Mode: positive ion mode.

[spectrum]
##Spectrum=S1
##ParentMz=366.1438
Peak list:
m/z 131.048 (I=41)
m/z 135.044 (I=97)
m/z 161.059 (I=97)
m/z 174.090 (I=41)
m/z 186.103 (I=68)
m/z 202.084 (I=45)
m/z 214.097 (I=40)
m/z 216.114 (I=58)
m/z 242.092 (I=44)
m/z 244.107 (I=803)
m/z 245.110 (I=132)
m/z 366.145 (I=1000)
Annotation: [M+H]+ of C20H19N3O4; best candidate, uncertain: Leucettamine A, Cn1c(Cc2ccc3c(c2)OCO3)c(Cc2ccc3c(c2)OCO3)[nH]c1=N. Class: Benzodioxoles. (p = 0.68). It comes off at 6.8 min.
Structure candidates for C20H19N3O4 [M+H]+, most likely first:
Leucettamine A, Cn1c(Cc2ccc3c(c2)OCO3)c(Cc2ccc3c(c2)OCO3)[nH]c1=N: 0.68
other: 0.32

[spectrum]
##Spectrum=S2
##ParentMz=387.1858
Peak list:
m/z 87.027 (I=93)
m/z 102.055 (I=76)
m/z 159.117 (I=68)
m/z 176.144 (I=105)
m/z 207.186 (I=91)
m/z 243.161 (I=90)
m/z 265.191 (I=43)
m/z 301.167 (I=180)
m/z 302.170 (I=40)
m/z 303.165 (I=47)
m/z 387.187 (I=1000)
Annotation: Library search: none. No confident formula. Fragments with one fitting formula: 159.117 C12H15+, 102.055 C4H8NO2+. It comes off at 7.2 min.

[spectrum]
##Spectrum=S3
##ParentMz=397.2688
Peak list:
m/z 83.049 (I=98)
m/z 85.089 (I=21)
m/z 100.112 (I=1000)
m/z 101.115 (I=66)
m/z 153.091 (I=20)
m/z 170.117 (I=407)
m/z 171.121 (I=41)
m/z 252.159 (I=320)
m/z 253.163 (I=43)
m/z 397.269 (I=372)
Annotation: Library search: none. Ranked ion formulas (unconfirmed): C21H37N2O5+ (81% of fragment height). If right, neutral C21H36N2O5, [M+H]+. Assuming C21H37N2O5+: assigned ions: 252.159 C14H22NO3+, 170.117 C9H16NO2+, 100.112 C6H14N+. It comes off at 7.4 min.

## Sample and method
Sample origin: Callyspongia (sponge)
Study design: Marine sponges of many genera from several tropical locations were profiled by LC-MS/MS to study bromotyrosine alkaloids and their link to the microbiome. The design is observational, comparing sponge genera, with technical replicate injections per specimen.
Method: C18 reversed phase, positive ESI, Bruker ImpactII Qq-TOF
Material: frozen sponge tissue
Extract: dichloromethane-methanol (1:1)
Setting: Solomon Islands
Study: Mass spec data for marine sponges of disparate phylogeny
